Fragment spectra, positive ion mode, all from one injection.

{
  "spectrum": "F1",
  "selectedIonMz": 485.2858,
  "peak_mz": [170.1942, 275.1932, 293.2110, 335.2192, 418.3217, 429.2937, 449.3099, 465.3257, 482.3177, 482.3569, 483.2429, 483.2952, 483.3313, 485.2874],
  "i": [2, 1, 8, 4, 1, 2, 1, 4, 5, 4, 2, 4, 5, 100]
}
Losses from the precursor: HCl to 449.3099. Retention 5.6 min.

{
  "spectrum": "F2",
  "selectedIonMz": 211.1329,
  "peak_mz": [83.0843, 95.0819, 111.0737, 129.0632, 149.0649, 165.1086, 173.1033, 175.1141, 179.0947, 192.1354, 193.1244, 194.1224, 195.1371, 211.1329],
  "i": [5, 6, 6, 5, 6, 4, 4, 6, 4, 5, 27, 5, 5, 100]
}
Ion formula probably C12H19O3+. A better scan would help confirm this. Retention 5.7 min.

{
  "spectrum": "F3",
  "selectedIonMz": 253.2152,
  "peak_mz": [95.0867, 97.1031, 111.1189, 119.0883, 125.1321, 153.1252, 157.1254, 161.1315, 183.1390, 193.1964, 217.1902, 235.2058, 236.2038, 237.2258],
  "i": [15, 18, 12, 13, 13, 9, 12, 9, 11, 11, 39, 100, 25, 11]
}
Ion formula probably C16H29O2+. A better scan would help confirm this. Retention 5.7 min.
Peak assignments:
  95.0867: C7H11+
  125.1321: C9H17+
  183.1390: C11H19O2+
  193.1964: C14H25+
  235.2058: C16H27O+

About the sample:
Source given for the study: environmental samples
Acquired on: maXis
This injection: material: soil swab near human cadaver; method: reverse phase C18, positive ESI, maXis II; treatment: cadaver decomposition; setting: semi-arid steppe facility
Data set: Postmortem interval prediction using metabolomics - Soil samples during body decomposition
